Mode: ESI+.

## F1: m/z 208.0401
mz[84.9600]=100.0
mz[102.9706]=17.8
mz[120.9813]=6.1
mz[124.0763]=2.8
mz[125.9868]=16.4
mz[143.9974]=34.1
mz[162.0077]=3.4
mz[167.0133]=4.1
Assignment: Likely calcium adduct ion: CaC7H10N3O2+. Confidence 0.80. Elutes at 143 s.

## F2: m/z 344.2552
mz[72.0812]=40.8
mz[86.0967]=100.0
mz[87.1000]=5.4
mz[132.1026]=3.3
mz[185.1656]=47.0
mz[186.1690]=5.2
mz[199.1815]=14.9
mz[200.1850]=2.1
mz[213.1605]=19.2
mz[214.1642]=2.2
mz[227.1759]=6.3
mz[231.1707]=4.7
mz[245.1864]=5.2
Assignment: [M+H]+ of C17H33N3O4; a weak lead is Val-Leu-Ile, CCC(C)C(NC(=O)C(CC(C)C)NC(=O)C(N)C(C)C)C(=O)O or something close to it. Likely class: Polypeptides. Confidence 0.52. Elutes at 143 s.
Structure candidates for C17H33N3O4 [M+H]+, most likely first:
  Val-Ile-Ile, CCC(C)C(NC(=O)C(NC(=O)C(N)C(C)C)C(C)CC)C(=O)O, p=0.06
  Val-Ile-Leu, CCC(C)C(NC(=O)C(N)C(C)C)C(=O)NC(CC(C)C)C(=O)O, p=0.04
  Val-Leu-Ile, CCC(C)C(NC(=O)C(CC(C)C)NC(=O)C(N)C(C)C)C(=O)O, p=0.03
  something else, p=0.87
Fragment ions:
  72.0812 C4H10N+
  86.0967 C5H12N+
  185.1656 C10H21N2O+
  199.1815 C11H23N2O+
  213.1605 C11H21N2O2+
  227.1759 C12H23N2O2+
  231.1707 C11H23N2O3+
  245.1864 C12H25N2O3+ (loss of C5H9NO)

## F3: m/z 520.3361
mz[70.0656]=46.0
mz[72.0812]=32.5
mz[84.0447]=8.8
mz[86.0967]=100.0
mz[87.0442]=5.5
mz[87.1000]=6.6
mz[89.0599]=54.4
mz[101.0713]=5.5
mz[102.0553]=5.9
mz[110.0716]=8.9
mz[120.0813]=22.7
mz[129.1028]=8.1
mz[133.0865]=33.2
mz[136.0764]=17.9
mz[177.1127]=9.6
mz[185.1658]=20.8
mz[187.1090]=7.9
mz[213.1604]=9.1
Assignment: Best ion formula, uncertain: C22H50NO12+. Likely class: Organooxygen compounds. Confidence 0.81. Elutes at 139 s.
Fragment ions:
  87.0442 C4H7O2+
  89.0599 C4H9O2+
  133.0865 C6H13O3+
  177.1127 C8H17O4+

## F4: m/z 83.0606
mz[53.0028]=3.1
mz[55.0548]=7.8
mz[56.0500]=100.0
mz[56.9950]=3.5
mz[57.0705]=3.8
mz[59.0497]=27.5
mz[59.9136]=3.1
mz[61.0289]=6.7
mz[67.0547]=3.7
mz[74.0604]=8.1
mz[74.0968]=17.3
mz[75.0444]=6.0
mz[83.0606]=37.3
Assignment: [M+H]+ of C4H6N2; best candidate, uncertain: Fomepizole, Cc1cn[nH]c1. Confidence 0.62. Elutes at 132 s.
Structure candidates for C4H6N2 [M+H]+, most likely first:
  Fomepizole, Cc1cn[nH]c1, p=0.62
  4-methylimidazole, Cc1cnc[nH]1, p=0.06
  something else, p=0.32
Fragment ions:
  56.0500 C3H6N+ (loss of HCN)
  83.0606 C4H7N2+ (precursor)

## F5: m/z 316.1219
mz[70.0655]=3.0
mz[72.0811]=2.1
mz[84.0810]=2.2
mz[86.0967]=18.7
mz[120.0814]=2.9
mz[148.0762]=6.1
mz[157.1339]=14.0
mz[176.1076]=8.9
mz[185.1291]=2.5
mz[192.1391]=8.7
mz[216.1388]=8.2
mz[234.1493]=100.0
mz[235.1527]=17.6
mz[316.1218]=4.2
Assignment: Best ion formula, uncertain: C14H22NO5S+. Confidence 0.58. Elutes at 126 s.
Fragment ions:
  86.0967 C5H12N+
  148.0762 C9H10NO+
  176.1076 C11H14NO+
  192.1391 C12H18NO+
  216.1388 C14H18NO+ (loss of H4O4S)
  234.1493 C14H20NO2+ (loss of H2O3S)
  316.1218 C14H22NO5S+ (precursor)

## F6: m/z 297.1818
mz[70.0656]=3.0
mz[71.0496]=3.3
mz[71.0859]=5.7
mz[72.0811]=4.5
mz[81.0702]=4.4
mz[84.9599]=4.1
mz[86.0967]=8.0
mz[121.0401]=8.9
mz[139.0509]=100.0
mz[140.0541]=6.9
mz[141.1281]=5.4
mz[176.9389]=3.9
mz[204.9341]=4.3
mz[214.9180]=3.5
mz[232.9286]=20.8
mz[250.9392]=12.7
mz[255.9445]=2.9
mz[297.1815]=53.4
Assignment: Best ion formula, uncertain: C15H25N2O4+. The call may need more than this one scan. Confidence 0.76. Elutes at 138 s.
Fragment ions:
  71.0859 C5H11+
  72.0811 C4H10N+
  81.0702 C6H9+
  86.0967 C5H12N+
  121.0401 C6H5N2O+
  139.0509 C6H7N2O2+
  141.1281 C9H17O+
  297.1815 C15H25N2O4+ (precursor)

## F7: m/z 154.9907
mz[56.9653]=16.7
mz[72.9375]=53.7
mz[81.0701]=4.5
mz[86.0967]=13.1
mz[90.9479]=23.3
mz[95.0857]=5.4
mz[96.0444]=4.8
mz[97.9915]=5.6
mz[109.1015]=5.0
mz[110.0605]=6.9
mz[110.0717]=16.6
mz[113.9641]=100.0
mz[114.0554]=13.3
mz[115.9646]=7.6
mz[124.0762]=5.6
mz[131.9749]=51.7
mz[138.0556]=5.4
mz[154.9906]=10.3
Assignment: Likely iron adduct ion: FeC4H7N2O+. Confidence 0.96. Elutes at 122 s.

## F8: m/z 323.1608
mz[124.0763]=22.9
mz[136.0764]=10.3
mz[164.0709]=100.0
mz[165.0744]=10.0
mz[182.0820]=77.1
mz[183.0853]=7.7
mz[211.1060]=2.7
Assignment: Best ion formula, uncertain: C16H23N2O5+. Confidence 0.51. Elutes at 139 s.
Fragment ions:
  124.0763 C7H10NO+
  136.0764 C8H10NO+
  164.0709 C9H10NO2+
  182.0820 C9H12NO3+

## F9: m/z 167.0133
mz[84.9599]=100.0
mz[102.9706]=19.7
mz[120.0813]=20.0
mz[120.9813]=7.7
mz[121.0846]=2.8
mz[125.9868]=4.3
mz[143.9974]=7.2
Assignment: Likely calcium adduct ion: CaC5H7N2O2+. Confidence 0.86. Elutes at 136 s.

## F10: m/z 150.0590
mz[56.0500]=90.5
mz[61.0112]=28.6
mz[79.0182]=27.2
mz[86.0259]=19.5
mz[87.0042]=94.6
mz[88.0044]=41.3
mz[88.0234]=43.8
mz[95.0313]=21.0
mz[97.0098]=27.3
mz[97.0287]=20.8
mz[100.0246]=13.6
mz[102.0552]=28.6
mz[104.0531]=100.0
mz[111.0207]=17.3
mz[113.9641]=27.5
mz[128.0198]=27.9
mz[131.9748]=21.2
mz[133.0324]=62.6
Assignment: Likely Methionine, CSCCC(N)C(=O)O (C5H11NO2S, [M+H]+). Elutes at 130 s.

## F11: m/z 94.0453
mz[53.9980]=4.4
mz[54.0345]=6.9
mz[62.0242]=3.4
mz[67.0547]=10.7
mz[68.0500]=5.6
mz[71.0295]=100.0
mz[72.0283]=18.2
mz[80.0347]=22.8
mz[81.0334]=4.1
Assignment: No confident formula. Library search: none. Elutes at 130 s.

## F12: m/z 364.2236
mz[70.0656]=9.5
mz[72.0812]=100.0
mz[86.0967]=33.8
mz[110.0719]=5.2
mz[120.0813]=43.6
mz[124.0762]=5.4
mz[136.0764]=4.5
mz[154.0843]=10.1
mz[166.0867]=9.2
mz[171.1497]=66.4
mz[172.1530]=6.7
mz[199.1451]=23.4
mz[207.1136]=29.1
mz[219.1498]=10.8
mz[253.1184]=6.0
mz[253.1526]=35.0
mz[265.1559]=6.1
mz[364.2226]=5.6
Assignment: [M+H]+ of C19H29N3O4; probably Val-Val-Phe, CC(C)C(N)C(=O)NC(C(=O)NC(Cc1ccccc1)C(=O)O)C(C)C or a near isomer. Confidence 0.72. Elutes at 140 s.
Structure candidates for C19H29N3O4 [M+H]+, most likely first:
  Val-Val-Phe, CC(C)C(N)C(=O)NC(C(=O)NC(Cc1ccccc1)C(=O)O)C(C)C, p=0.72
  something else, p=0.28
Fragment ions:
  70.0656 C4H8N+
  72.0812 C4H10N+
  86.0967 C5H12N+
  110.0719 C5H8N3+
  120.0813 C8H10N+
  124.0762 C7H10NO+
  136.0764 C8H10NO+
  166.0867 C9H12NO2+
  171.1497 C9H19N2O+
  199.1451 C10H19N2O2+
  207.1136 C11H15N2O2+
  219.1498 C13H19N2O+
  253.1184 C12H17N2O4+
  265.1559 C14H21N2O3+ (loss of C5H9NO)
  364.2226 C19H30N3O4+ (precursor)

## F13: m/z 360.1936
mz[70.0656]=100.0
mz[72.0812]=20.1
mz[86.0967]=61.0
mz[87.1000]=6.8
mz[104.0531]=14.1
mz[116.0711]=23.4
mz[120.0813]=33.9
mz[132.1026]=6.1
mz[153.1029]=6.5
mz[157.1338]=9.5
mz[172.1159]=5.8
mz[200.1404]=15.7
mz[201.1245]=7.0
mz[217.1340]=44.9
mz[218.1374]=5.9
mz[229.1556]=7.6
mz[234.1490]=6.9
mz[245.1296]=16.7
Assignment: Likely formula C19H25N3O4 ([M+H]+, ion C19H26N3O4+). Confidence 0.86. Elutes at 128 s.
Structure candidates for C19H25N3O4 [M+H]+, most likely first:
  Pro-Phe-Pro, O=C(NC(Cc1ccccc1)C(=O)N1CCCC1C(=O)O)C1CCCN1, p=0.49
  Phe-Pro-Pro, NC(Cc1ccccc1)C(=O)N1CCCC1C(=O)N1CCCC1C(=O)O, p=0.06
  something else, p=0.45
Fragment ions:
  70.0656 C4H8N+
  72.0812 C4H10N+
  86.0967 C5H12N+
  116.0711 C5H10NO2+
  120.0813 C8H10N+
  132.1026 C6H14NO2+
  153.1029 C8H13N2O+
  157.1338 C8H17N2O+
  200.1404 C9H18N3O2+
  201.1245 C9H17N2O3+
  217.1340 C13H17N2O+
  229.1556 C11H21N2O3+
  234.1490 C14H20NO2+
  245.1296 C14H17N2O2+

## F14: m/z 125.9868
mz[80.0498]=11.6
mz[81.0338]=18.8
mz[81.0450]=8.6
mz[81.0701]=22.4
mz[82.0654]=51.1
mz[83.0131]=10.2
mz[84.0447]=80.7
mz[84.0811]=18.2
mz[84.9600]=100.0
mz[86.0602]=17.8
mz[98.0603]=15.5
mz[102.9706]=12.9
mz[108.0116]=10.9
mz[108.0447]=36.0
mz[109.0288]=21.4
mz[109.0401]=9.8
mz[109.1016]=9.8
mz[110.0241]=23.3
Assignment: No confident formula. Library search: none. Elutes at 136 s.

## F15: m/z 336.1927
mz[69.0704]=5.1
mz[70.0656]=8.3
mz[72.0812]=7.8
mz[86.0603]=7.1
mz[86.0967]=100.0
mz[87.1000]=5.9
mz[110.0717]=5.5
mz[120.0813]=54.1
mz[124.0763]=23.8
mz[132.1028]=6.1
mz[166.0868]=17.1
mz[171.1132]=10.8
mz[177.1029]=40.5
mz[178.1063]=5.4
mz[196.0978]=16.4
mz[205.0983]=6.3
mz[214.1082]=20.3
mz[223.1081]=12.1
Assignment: [M+H]+ of C17H25N3O4; a weak lead is Leu-Gly-Phe, CC(C)CC(N)C(=O)NCC(=O)NC(Cc1ccccc1)C(=O)O or something close to it. Confidence 0.51. Elutes at 141 s.
Structure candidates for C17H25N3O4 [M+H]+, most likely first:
  Leu-Gly-Phe, CC(C)CC(N)C(=O)NCC(=O)NC(Cc1ccccc1)C(=O)O, p=0.14
  Ile-Gly-Phe, CCC(C)C(N)C(=O)NCC(=O)NC(Cc1ccccc1)C(=O)O, p=0.06
  Gly-Leu-Phe, CC(C)CC(NC(=O)CN)C(=O)NC(Cc1ccccc1)C(=O)O, p=0.05
  something else, p=0.75
Fragment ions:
  69.0704 C5H9+
  70.0656 C4H8N+
  72.0812 C4H10N+
  86.0603 C4H8NO+
  86.0967 C5H12N+
  110.0717 C5H8N3+
  120.0813 C8H10N+
  124.0763 C7H10NO+
  132.1028 C6H14NO2+
  166.0868 C9H12NO2+
  171.1132 C8H15N2O2+
  177.1029 C10H13N2O+
  196.0978 C10H14NO3+
  205.0983 C11H13N2O2+
  214.1082 C10H16NO4+
  223.1081 C11H15N2O3+

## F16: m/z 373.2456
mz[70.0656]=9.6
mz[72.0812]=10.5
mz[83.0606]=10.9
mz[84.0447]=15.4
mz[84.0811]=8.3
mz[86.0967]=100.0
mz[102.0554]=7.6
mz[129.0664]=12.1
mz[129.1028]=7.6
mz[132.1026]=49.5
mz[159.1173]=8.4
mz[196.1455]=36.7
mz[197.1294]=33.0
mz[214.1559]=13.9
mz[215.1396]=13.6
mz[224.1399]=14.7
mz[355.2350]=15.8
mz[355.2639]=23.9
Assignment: [M+H]+ of C17H32N4O5; a weak lead is Gln-Leu-Ile, CCC(C)C(NC(=O)C(CC(C)C)NC(=O)C(N)CCC(N)=O)C(=O)O or something close to it. Confidence 0.51. Elutes at 128 s.
Fragment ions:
  70.0656 C4H8N+
  72.0812 C4H10N+
  83.0606 C4H7N2+
  84.0447 C4H6NO+
  84.0811 C5H10N+
  86.0967 C5H12N+
  102.0554 C4H8NO2+
  129.0664 C5H9N2O2+
  129.1028 C6H13N2O+
  132.1026 C6H14NO2+
  159.1173 C12H15+
  196.1455 C10H18N3O+
  197.1294 C10H17N2O2+
  214.1559 C10H20N3O2+
  215.1396 C10H19N2O3+
  224.1399 C11H18N3O2+
  355.2350 C17H31N4O4+ (loss of H2O)

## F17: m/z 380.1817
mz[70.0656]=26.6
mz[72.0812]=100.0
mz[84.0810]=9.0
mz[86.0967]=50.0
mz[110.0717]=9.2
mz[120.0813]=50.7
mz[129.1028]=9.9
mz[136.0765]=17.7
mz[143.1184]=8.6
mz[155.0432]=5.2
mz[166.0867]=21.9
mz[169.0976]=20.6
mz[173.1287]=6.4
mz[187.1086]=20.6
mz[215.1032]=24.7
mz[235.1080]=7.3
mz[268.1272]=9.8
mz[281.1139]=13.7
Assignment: [M+H]+ of C18H25N3O6; a weak lead is Val-Asp-Phe, CC(C)C(N)C(=O)NC(CC(=O)O)C(=O)NC(Cc1ccccc1)C(=O)O or something close to it. Likely class: Polypeptides. Confidence 0.57. Elutes at 125 s.
Structure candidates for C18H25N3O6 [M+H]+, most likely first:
  Val-Asp-Phe, CC(C)C(N)C(=O)NC(CC(=O)O)C(=O)NC(Cc1ccccc1)C(=O)O, p=0.57
  something else, p=0.43
Fragment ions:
  70.0656 C4H8N+
  72.0812 C4H10N+
  84.0810 C5H10N+
  86.0967 C5H12N+
  110.0717 C5H8N3+
  120.0813 C8H10N+
  129.1028 C6H13N2O+
  136.0765 C8H10NO+
  143.1184 C7H15N2O+
  166.0867 C9H12NO2+
  169.0976 C8H13N2O2+
  173.1287 C8H17N2O2+
  187.1086 C8H15N2O3+
  215.1032 C9H15N2O4+
  235.1080 C12H15N2O3+
  281.1139 C13H17N2O5+ (loss of C5H9NO)

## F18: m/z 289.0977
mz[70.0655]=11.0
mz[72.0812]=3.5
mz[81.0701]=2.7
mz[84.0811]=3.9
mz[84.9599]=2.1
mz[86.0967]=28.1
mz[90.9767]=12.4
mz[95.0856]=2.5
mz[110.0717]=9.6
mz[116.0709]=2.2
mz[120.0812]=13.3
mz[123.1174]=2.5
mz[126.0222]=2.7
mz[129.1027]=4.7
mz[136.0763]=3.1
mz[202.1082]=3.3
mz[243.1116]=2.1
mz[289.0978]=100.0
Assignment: Small ions: 136.0763 C8H10NO+, 129.1027 C6H13N2O+, 123.1174 C9H15+, 120.0812 C8H10N+, 116.0709 C5H10NO2+, 110.0717 C5H8N3+, 95.0856 C7H11+, 86.0967 C5H12N+, 84.0811 C5H10N+, 81.0701 C6H9+, 72.0812 C4H10N+, 70.0655 C4H8N+. No confident formula. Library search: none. Elutes at 138 s.

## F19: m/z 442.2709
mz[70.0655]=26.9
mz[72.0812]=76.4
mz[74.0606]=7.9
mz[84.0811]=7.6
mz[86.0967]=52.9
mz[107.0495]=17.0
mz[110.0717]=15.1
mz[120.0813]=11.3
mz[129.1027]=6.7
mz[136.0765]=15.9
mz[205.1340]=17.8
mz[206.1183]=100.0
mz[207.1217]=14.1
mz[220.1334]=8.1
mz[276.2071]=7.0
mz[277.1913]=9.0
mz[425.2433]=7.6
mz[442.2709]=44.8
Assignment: Likely formula C25H35N3O4 ([M+H]+, ion C25H36N3O4+). Confidence 0.84. Elutes at 137 s.
Structure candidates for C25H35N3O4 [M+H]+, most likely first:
  NCCCCN(CCCNC(=O)CCc1ccc(O)cc1)C(=O)CCc1ccc(O)cc1 (in silico), p=0.09
  O=C(CCc1ccc(O)cc1)NCCCCNCCCNC(=O)CCc1ccc(O)cc1 (in silico), p=0.05
  something else, p=0.86
Fragment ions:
  70.0655 C4H8N+
  72.0812 C4H10N+
  74.0606 C3H8NO+
  84.0811 C5H10N+
  86.0967 C5H12N+
  107.0495 C7H7O+
  110.0717 C5H8N3+
  120.0813 C8H10N+
  129.1027 C6H13N2O+
  136.0765 C8H10NO+
  205.1340 C12H17N2O+
  206.1183 C12H16NO2+
  220.1334 C13H18NO2+
  276.2071 C16H26N3O+
  277.1913 C16H25N2O2+
  425.2433 C25H33N2O4+ (loss of NH3)
  442.2709 C25H36N3O4+ (precursor)

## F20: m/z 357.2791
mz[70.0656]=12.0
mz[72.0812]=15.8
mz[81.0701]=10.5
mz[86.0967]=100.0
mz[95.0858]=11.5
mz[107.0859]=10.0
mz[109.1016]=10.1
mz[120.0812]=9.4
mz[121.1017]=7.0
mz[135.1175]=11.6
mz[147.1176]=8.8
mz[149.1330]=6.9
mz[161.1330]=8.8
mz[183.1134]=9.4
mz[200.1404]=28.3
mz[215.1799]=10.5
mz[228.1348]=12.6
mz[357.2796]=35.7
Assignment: Small ions: 161.1330 C12H17+, 149.1330 C11H17+, 147.1176 C11H15+, 135.1175 C10H15+, 121.1017 C9H13+, 120.0812 C8H10N+, 109.1016 C8H13+, 107.0859 C8H11+, 95.0858 C7H11+, 86.0967 C5H12N+, 81.0701 C6H9+, 72.0812 C4H10N+, 70.0656 C4H8N+. No confident formula. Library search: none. Elutes at 133 s.

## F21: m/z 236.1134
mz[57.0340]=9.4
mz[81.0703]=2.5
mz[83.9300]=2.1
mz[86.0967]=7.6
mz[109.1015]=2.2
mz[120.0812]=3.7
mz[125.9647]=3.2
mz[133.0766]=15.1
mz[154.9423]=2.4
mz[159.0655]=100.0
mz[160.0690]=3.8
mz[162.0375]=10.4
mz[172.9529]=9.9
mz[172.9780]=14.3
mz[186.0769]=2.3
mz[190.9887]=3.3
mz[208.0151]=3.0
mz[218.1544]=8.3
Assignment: [M+NH4]+ of C9H14O6; best candidate, uncertain: triacetin, CC(=O)OCC(COC(C)=O)OC(C)=O. Confidence 0.70. Elutes at 141 s.
Structure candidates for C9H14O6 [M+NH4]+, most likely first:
  triacetin, CC(=O)OCC(COC(C)=O)OC(C)=O, p=0.70
  1,1-diacetyloxypropan-2-yl acetate, CC(=O)OC(C)C(OC(C)=O)OC(C)=O, p=0.04
  something else, p=0.26
Fragment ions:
  57.0340 C3H5O+
  159.0655 C7H11O4+ (loss of C2H7NO2)

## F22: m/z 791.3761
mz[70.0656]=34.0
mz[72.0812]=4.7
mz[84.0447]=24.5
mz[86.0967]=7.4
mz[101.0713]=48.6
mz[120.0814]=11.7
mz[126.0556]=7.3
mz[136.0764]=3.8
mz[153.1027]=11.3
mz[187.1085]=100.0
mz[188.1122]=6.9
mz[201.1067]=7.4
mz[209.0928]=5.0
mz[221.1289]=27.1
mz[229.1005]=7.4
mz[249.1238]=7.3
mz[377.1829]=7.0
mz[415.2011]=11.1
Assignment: Small ions: 153.1027 C8H13N2O+, 126.0556 C6H8NO2+, 120.0814 C8H10N+, 101.0713 C4H9N2O+, 86.0967 C5H12N+, 84.0447 C4H6NO+, 70.0656 C4H8N+. No confident formula. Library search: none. Elutes at 138 s.

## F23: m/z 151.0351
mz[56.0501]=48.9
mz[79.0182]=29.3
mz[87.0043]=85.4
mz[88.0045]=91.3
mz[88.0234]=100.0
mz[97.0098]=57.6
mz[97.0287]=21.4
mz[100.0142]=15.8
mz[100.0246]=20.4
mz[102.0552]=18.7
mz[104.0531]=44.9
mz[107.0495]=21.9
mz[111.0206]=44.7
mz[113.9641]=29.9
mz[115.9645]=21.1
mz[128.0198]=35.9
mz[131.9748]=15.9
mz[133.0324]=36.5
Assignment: Small ions: 97.0287 C5H5O2+. No confident formula. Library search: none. Elutes at 128 s.

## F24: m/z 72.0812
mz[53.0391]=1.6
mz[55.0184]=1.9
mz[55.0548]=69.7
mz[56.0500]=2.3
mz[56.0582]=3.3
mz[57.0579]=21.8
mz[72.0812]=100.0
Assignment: Best ion formula, uncertain: C4H10N+. May be an in-source fragment. Confidence 0.87. Elutes at 141 s.
Fragment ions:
  55.0548 C4H7+ (loss of NH3)
  72.0812 C4H10N+ (precursor)

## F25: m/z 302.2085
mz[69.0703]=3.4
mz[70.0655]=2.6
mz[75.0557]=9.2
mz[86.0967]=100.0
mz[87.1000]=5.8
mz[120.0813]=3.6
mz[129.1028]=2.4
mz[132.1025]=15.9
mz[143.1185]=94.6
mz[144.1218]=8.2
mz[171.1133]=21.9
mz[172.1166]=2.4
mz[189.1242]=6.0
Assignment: [M+H]+ of C14H27N3O4; a weak lead is Gly-Leu-Ile, CCC(C)C(NC(=O)C(CC(C)C)NC(=O)CN)C(=O)O or something close to it. Confidence 0.50. Elutes at 131 s.
Structure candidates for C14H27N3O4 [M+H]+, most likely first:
  Gly-Ile-Ile, CCC(C)C(NC(=O)C(NC(=O)CN)C(C)CC)C(=O)O, p=0.17
  Gly-Leu-Ile, CCC(C)C(NC(=O)C(CC(C)C)NC(=O)CN)C(=O)O, p=0.05
  Gly-Ile-Leu, CCC(C)C(NC(=O)CN)C(=O)NC(CC(C)C)C(=O)O, p=0.04
  something else, p=0.74
Fragment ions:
  75.0557 C2H7N2O+
  86.0967 C5H12N+
  132.1025 C6H14NO2+
  143.1185 C7H15N2O+
  171.1133 C8H15N2O2+
  189.1242 C8H17N2O3+

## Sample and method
Organism: Mus musculus
Mass spectrometer: Q-Exactive
Run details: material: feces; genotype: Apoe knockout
Dataset: ApoEKO IHC mousegut
